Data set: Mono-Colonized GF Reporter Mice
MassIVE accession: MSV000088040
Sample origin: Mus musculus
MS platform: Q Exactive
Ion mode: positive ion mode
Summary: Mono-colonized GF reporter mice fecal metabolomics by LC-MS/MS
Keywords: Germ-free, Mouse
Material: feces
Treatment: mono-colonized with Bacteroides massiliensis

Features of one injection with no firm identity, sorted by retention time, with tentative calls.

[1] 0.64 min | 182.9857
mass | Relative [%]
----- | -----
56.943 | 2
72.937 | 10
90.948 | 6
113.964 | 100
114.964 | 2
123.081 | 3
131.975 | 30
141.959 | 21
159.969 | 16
Reads as inorganic or metal-containing ion. Estimated probability 0.80.

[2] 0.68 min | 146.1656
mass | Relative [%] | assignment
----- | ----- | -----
55.055 | 3 | 
58.066 | 7 | C3H8N+ loss of C4H12N2
72.081 | 100 | C4H10N+ loss of C3H10N2
75.092 | 8 | C3H11N2+ loss of C4H9N
83.049 | 4 | 
84.045 | 22 | 
84.081 | 44 | 
97.008 | 4 | 
100.076 | 7 | 
100.112 | 18 | C6H14N+ loss of CH6N2
101.060 | 10 | 
101.116 | 3 | 
102.055 | 7 | 
110.071 | 5 | 
111.044 | 4 | 
112.112 | 28 | 
123.965 | 8 | 
128.020 | 4 | 
129.139 | 15 | C7H17N2+ loss of NH3
130.050 | 11 | 
130.087 | 17 | 
146.165 | 16 | C7H20N3+ precursor
[M+H]+ of C7H19N3, probably spermidine, NCCCCNCCCN. Class: Organonitrogen compounds. Estimated probability 0.86.
Structure candidates for C7H19N3 [M+H]+, most likely first: 86% spermidine, NCCCCNCCCN | 14% none of these

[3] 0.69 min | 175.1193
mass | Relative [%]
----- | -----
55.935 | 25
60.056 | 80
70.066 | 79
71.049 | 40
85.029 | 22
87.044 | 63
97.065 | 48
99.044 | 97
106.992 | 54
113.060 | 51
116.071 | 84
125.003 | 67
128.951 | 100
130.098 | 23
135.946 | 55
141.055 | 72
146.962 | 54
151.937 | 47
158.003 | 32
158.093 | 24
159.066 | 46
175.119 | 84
Ion formula C6H15N4O2+; adduct and structure open.

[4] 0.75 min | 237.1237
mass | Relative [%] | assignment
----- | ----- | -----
84.081 | 28 | C5H10N+ loss of C7H7NO3
85.029 | 14 | C4H5O2+ loss of C8H12N2O
86.097 | 12 | C5H12N+ loss of C7H5NO3
87.044 | 17 | C4H7O2+ loss of C8H10N2O
89.060 | 33 | 
90.977 | 16 | 
95.086 | 12 | C7H11+ loss of C5H6N2O3
97.065 | 18 | C6H9O+ loss of C6H8N2O2
120.081 | 10 | C8H10N+ loss of C4H7NO3
133.087 | 9 | 
148.112 | 72 | C10H14N+ loss of C2H3NO3
149.116 | 9 | 
155.071 | 10 | C8H11O3+ loss of C4H6N2
158.097 | 22 | C11H12N+ loss of CH5NO3
175.124 | 70 | C11H15N2+ loss of CH2O3
176.127 | 12 | 
183.103 | 10 | C10H15O3+ loss of C2H2N2
192.088 | 100 | 
213.924 | 11 | 
215.912 | 11 | 
221.118 | 11 | 
237.124 | 10 | C12H17N2O3+ precursor
Tentative composition C12H17N2O3+. Estimated probability 0.78.
Structure candidates for C12H18N2O4 [M+H-H2O]+, most likely first: 23% pyrraline, NC(CCCCn1c(C=O)ccc1CO)C(=O)O | 77% none of these

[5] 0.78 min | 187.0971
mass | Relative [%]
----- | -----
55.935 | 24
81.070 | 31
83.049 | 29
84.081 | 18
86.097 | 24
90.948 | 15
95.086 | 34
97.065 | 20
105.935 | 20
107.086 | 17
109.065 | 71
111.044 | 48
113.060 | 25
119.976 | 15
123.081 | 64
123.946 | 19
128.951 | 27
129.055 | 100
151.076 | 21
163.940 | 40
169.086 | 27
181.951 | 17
Losses from the precursor: H2O to 169.086, 2 H2O to 151.076. Fragments with one fitting formula: 129.055 C6H9O3+, 113.060 C6H9O2+, 111.044 C6H7O2+, 109.065 C7H9O+, 107.086 C8H11+, 97.065 C6H9O+, 95.086 C7H11+, 84.081 C5H10N+, 83.049 C5H7O+, 81.070 C6H9+. Often a marker: 84.081 (lysine or pipecolate immonium); isomers are possible.

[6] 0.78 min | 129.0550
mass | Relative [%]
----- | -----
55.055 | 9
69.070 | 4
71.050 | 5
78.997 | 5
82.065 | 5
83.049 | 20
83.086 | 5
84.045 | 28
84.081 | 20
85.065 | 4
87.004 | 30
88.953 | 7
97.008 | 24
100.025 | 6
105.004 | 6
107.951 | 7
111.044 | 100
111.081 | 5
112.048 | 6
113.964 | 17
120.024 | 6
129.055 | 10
Losses from the precursor: H2O to 111.044, CH2O2 to 83.049. Fragments with one fitting formula: 111.044 C6H7O2+, 84.045 C4H6NO+, 83.049 C5H7O+, 55.055 C4H7+. Often a marker: 84.045 (glutamate or glutamine fragment); isomers are possible.

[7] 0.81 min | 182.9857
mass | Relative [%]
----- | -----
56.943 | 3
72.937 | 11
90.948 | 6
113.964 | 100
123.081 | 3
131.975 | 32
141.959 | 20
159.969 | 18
Reads as inorganic or metal-containing ion. Estimated probability 0.80.

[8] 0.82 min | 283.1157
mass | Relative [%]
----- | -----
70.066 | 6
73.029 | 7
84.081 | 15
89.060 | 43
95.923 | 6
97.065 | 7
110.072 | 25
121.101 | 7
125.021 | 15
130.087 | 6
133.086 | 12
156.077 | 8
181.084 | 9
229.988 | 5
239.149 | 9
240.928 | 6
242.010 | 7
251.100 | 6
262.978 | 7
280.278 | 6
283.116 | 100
Tentative formulas, best first: C10H15N6O4+ (67% of fragment height). Fragments with one fitting formula: 156.077 C6H10N3O2+, 133.086 C6H13O3+, 130.087 C6H12NO2+, 110.072 C5H8N3+, 97.065 C6H9O+, 89.060 C4H9O2+, 84.081 C5H10N+, 73.029 C3H5O2+, 70.066 C4H8N+. Often a marker: 133.086 (polyethylene glycol unit), 110.072 (histidine immonium), 89.060 (polyethylene glycol unit); isomers are possible.

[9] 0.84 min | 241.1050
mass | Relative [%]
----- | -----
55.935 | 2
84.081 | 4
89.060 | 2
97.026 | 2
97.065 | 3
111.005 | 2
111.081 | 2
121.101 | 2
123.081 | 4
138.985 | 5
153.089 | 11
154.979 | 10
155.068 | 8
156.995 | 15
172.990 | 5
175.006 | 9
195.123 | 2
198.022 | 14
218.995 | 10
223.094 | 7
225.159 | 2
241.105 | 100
Losses from the precursor: H2O to 223.094. Fragments with one fitting formula: 111.081 C7H11O+, 97.065 C6H9O+, 89.060 C4H9O2+, 84.081 C5H10N+. Often a marker: 84.081 (lysine or pipecolate immonium); isomers are possible.

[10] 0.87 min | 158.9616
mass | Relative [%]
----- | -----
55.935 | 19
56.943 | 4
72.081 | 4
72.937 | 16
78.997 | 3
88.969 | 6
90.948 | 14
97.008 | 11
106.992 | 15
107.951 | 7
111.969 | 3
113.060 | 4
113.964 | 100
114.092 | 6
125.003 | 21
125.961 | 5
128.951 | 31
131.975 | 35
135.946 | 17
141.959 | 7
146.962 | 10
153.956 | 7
Reads as inorganic or metal-containing ion. Estimated probability 0.80.

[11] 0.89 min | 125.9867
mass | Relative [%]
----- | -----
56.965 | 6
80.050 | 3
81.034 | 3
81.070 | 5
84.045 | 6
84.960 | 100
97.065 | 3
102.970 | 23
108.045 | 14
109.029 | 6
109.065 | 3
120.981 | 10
Probably not a sample metabolite as such: calcium adduct ion, CaC3H4NO2+. Estimated probability 0.65.

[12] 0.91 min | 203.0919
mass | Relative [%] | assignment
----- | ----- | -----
81.070 | 11 | C6H9+ loss of C3H6O5
83.049 | 12 | C5H7O+ loss of C4H8O4
84.081 | 9 | 
97.065 | 29 | C6H9O+ loss of C3H6O4
109.065 | 22 | C7H9O+ loss of C2H6O4
111.044 | 13 | C6H7O2+ loss of C3H8O3
111.081 | 6 | C7H11O+ loss of C2H4O4
113.060 | 7 | C6H9O2+ loss of C3H6O3
115.076 | 6 | C6H11O2+ loss of C3H4O3
121.065 | 6 | C8H9O+ loss of CH6O4
121.101 | 8 | 
123.081 | 19 | 
125.060 | 11 | C7H9O2+ loss of C2H6O3
126.055 | 7 | 
127.076 | 11 | C7H11O2+ loss of C2H4O3
129.055 | 100 | C6H9O3+ loss of C3H6O2
138.056 | 8 | 
167.070 | 9 | C9H11O3+ loss of 2 H2O
167.107 | 6 | 
169.086 | 31 | 
185.081 | 9 | C9H13O4+ loss of H2O
187.097 | 8 | 
Tentative composition C9H15O5+. A better scan would help confirm this. Estimated probability 0.74.

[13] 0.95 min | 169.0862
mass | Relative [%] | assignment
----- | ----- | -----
79.054 | 16 | C6H7+ loss of C3H6O3
81.070 | 33 | C6H9+ loss of C3H4O3
95.086 | 12 | C7H11+ loss of C2H2O3
97.065 | 17 | C6H9O+ loss of C3H4O2
100.112 | 13 | 
109.065 | 100 | C7H9O+ loss of C2H4O2
110.060 | 11 | 
111.044 | 65 | C6H7O2+ loss of C3H6O
111.081 | 12 | C7H11O+ loss of C2H2O2
123.081 | 54 | 
124.112 | 14 | 
125.060 | 18 | C7H9O2+ loss of C2H4O
125.108 | 17 | 
126.055 | 16 | 
128.020 | 17 | 
128.071 | 20 | 
135.044 | 12 | C8H7O2+ loss of CH6O
140.071 | 29 | 
146.030 | 12 | 
151.076 | 15 | C9H11O2+ loss of H2O
153.055 | 11 | C8H9O3+ loss of CH4
169.086 | 22 | C9H13O3+ precursor
Likely formula C9H12O3 ([M+H]+, ion C9H13O3+). Estimated probability 0.81.
Structure candidates for C9H12O3 [M+H]+, most likely first: 9% 3-methyl-2-(3-oxobutyl)-2H-furan-5-one, CC(=O)CCC1OC(=O)C=C1C | 5% 3,5-dimethyl-5-(2-oxopropyl)furan-2-one, CC(=O)CC1(C)C=C(C)C(=O)O1 | 4% CC(=O)CCC1=C(C)COC1=O (in silico) | 82% none of these

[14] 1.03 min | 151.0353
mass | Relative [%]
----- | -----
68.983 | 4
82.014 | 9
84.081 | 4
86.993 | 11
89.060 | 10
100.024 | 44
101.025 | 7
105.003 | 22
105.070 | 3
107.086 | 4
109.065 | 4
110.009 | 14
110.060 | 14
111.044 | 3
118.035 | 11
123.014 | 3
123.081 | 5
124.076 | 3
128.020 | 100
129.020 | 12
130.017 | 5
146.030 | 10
Probably not a sample metabolite as such: magnesium adduct ion, MgC5H7N2O2+. Estimated probability 0.79.

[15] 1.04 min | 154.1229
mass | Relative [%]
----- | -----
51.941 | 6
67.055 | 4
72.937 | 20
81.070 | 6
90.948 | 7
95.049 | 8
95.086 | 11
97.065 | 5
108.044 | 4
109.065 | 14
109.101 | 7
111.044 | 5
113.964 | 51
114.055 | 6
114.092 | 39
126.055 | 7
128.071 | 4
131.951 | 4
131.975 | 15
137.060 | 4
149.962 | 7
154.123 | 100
Ion formula C9H16NO+; adduct and structure open. A better scan would help confirm this.

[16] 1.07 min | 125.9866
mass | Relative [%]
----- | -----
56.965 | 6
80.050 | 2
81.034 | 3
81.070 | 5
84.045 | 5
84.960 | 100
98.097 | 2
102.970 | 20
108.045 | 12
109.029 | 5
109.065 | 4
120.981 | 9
Probably not a sample metabolite as such: calcium adduct ion, CaC3H4NO2+. Estimated probability 0.65.

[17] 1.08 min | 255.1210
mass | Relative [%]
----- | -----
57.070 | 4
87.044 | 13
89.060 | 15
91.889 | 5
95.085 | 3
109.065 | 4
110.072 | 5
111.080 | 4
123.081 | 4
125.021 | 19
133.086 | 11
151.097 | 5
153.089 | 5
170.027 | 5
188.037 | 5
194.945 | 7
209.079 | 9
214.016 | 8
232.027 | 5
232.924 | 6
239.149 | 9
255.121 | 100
Losses from the precursor: C2H6O to 209.079. Fragments with one fitting formula: 151.097 C6H15O4+, 133.086 C6H13O3+, 110.072 C5H8N3+, 109.065 C7H9O+, 95.085 C7H11+, 89.060 C4H9O2+, 87.044 C4H7O2+, 57.070 C4H9+. Often a marker: 133.086 (polyethylene glycol unit), 110.072 (histidine immonium), 89.060 (polyethylene glycol unit); isomers are possible.

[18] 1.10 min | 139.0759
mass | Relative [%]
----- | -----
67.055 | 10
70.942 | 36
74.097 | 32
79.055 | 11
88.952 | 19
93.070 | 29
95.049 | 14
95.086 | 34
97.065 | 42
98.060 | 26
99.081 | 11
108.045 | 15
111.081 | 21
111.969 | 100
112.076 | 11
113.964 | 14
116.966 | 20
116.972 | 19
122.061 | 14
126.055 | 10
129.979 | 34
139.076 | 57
Tentative composition C8H11O2+. A better scan would help confirm this.

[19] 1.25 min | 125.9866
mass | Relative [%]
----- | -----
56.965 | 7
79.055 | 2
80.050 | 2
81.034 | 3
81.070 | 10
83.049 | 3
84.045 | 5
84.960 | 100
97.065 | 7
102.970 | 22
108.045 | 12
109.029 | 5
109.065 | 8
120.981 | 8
Probably not a sample metabolite as such: calcium adduct ion, CaC3H4NO2+. Estimated probability 0.65.

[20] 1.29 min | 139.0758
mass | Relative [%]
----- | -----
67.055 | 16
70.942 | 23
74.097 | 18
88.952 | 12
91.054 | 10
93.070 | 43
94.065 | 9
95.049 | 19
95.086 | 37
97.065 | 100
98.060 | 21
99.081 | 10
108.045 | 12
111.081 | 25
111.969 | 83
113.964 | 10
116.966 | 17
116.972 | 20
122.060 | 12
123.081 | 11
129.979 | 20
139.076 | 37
Ion formula C8H11O2+; adduct and structure open.

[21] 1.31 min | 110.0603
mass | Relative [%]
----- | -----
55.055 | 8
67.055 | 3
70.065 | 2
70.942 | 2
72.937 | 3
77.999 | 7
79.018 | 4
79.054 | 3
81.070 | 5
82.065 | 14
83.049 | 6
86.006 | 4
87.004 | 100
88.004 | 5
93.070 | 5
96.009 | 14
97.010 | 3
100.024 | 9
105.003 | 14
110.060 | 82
Tentative composition C6H8NO+. A better scan would help confirm this. Some main peaks are unassigned, so the spectrum may be mixed.

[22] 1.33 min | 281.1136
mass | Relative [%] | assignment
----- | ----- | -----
70.029 | 36 | C3H4NO+
70.065 | 4 | C4H8N+
74.024 | 8 | C2H4NO2+
84.081 | 4 | 
87.044 | 5 | C4H7O2+ loss of C9H10N2O3
89.060 | 7 | C4H9O2+ loss of C9H8N2O3
97.065 | 4 | C6H9O+ loss of C7H8N2O4
115.076 | 8 | C6H11O2+ loss of C7H6N2O3
120.081 | 100 | C8H10N+ loss of C5H7NO5
121.084 | 9 | 
130.066 | 3 | 
133.086 | 4 | C6H13O3+ loss of C7H4N2O2
151.842 | 3 | 
161.203 | 3 | 
166.086 | 43 | C9H12NO2+ loss of C4H5NO3
167.090 | 6 | 
218.082 | 4 | C12H12NO3+ loss of CH5NO2
225.074 | 3 | 
228.247 | 3 | 
235.108 | 42 | C12H15N2O3+ loss of CH2O2
236.111 | 4 | 
281.114 | 10 | C13H17N2O5+ precursor
[M+H]+ of C13H16N2O5; best candidate, uncertain: beta-aspartyl-phenylalanine, NC(CC(=O)NC(Cc1ccccc1)C(=O)O)C(=O)O. Estimated probability 0.61.
Structure candidates for C13H16N2O5 [M+H]+, most likely first: 61% beta-aspartyl-phenylalanine, NC(CC(=O)NC(Cc1ccccc1)C(=O)O)C(=O)O | 5% Asp-Phe, NC(CC(=O)O)C(=O)NC(Cc1ccccc1)C(=O)O | 34% none of these
